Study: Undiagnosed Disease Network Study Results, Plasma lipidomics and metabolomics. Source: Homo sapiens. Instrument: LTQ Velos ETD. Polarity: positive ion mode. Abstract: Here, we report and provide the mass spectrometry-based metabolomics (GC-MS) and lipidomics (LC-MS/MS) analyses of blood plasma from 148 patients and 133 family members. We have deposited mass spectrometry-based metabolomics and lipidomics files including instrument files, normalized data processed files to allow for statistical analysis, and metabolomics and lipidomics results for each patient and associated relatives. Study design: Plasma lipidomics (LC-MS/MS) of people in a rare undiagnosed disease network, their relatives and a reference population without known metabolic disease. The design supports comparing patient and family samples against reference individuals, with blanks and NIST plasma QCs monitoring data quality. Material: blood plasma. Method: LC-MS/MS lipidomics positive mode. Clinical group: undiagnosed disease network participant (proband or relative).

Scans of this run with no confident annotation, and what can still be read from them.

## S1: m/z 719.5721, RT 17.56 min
184.029/100 [C8H9O3P+•]
595.474/17
701.582/18
Likely formula C39H79N2O7P ([M+H]+, ion C39H80N2O7P+). A better scan would help confirm this. Estimated probability 0.76.

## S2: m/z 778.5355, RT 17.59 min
146.982/55 [C2H5NaO4P+]
573.489/31 [C37H65O4+]
595.471/100
719.464/46 [C39H69NaO8P+ (loss of C3H9N)]
778.537/24 [C42H78NNaO8P+ (precursor)]
Best ion formula, uncertain: C42H78NNaO8P+. Class: Glycerophospholipids. Estimated probability 0.51.

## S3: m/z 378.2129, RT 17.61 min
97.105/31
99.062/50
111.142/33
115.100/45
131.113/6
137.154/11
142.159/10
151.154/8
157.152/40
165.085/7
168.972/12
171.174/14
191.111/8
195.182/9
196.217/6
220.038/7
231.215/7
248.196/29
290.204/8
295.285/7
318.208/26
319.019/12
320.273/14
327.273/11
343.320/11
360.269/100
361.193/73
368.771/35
Best ion formula, uncertain: C17H32NO8+. A better scan would help confirm this.

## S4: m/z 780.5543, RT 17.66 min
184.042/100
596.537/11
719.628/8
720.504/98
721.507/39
Best ion formula, uncertain: C44H79NO8P+.

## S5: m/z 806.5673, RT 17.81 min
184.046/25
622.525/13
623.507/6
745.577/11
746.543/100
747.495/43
Best ion formula, uncertain: C46H81NO8P+. A better scan would help confirm this.

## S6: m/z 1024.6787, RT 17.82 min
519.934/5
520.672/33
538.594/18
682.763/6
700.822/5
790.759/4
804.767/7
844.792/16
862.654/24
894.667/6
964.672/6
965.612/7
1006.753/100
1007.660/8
Best ion formula, uncertain: C52H98NO18+. A better scan would help confirm this. Much of the strong signal is not assigned to this ion.

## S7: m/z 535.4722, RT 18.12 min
93.070/7 [C7H9+]
95.085/34 [C7H11+]
97.065/2 [C6H9O+]
97.101/19 [C7H13+]
99.080/2 [C6H11O+]
107.086/6 [C8H11+]
109.101/34 [C8H13+]
111.081/2 [C7H11O+]
111.117/8 [C8H15+]
121.101/24 [C9H13+]
123.117/14 [C9H15+]
125.132/2 [C9H17+]
135.117/20 [C10H15+]
137.133/5 [C10H17+]
149.133/7 [C11H17+]
151.149/2 [C11H19+]
153.128/2 [C10H17O+]
191.180/13 [C14H23+]
209.190/23 [C14H25O+]
235.243/2 [C17H31+]
253.253/9 [C17H33O+]
320.921/2
358.844/2
417.858/7
433.854/1
476.871/9
535.472/100 [C34H63O4+ (precursor)]
Best ion formula, uncertain: C34H63O4+.

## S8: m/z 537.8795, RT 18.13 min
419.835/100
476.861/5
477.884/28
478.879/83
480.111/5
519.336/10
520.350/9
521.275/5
Likely inorganic or metal-containing ion. Estimated probability 0.65.

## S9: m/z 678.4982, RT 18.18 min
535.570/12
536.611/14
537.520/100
Likely inorganic or metal-containing ion. A better scan would help confirm this. Estimated probability 0.57.

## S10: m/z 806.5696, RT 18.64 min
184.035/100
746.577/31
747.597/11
Best ion formula, uncertain: C46H81NO8P+. A better scan would help confirm this.

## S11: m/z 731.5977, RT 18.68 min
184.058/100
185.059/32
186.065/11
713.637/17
Best ion formula, uncertain: C41H82N2O6P+. The selected precursor is its M+2 isotope peak.

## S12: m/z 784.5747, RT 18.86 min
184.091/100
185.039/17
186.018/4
Best ion formula, uncertain: C44H81NO8P+. The selected precursor is its M+2 isotope peak.

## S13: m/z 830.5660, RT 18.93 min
146.982/52 [C2H5NaO4P+]
625.520/25 [C41H69O4+]
647.502/100
771.494/17 [C43H73NaO8P+ (loss of C3H9N)]
830.570/4 [C46H82NNaO8P+ (precursor)]
Likely formula C46H82NO8P ([M+Na]+, ion C46H82NNaO8P+). Estimated probability 0.78.

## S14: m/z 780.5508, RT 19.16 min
146.982/100 [C2H5NaO4P+]
184.074/6
465.238/7 [C23H39NaO6P+]
575.504/46 [C37H67O4+]
597.486/73
721.479/15 [C39H71NaO8P+ (loss of C3H9N)]
780.550/5 [C42H80NNaO8P+ (precursor)]
Likely formula C42H80NO8P ([M+Na]+, ion C42H80NNaO8P+). Estimated probability 0.83.

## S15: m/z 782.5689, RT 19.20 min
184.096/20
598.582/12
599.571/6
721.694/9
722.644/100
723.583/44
Best ion formula, uncertain: C44H81NO8P+.

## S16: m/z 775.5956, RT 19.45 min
146.982/100
184.074/5 [C5H15NO4P+]
474.298/6 [C24H45NO6P+]
570.548/55
592.530/77 [C37H70NO4+ (loss of C5H14NO4P)]
716.523/22 [C39H75NO8P+ (loss of C3H9N)]
775.597/8 [C42H84N2O8P+ (precursor)]
Best ion formula, uncertain: C42H84N2O8P+. A better scan would help confirm this. Estimated probability 0.76.

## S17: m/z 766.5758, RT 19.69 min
184.073/100 [C5H15NO4P+]
526.345/10
625.531/37 [C38H74O4P+ (loss of C6H7NO3)]
Best ion formula, uncertain: C44H81NO7P+. Estimated probability 0.89.

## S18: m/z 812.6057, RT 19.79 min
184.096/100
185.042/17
Best ion formula, uncertain: C46H85NO8P+. The selected precursor is its M+2 isotope peak.

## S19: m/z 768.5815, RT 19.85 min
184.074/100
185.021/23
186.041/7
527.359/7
Best ion formula, uncertain: C44H81NO7P+. The selected precursor is its M+2 isotope peak. Estimated probability 0.59.
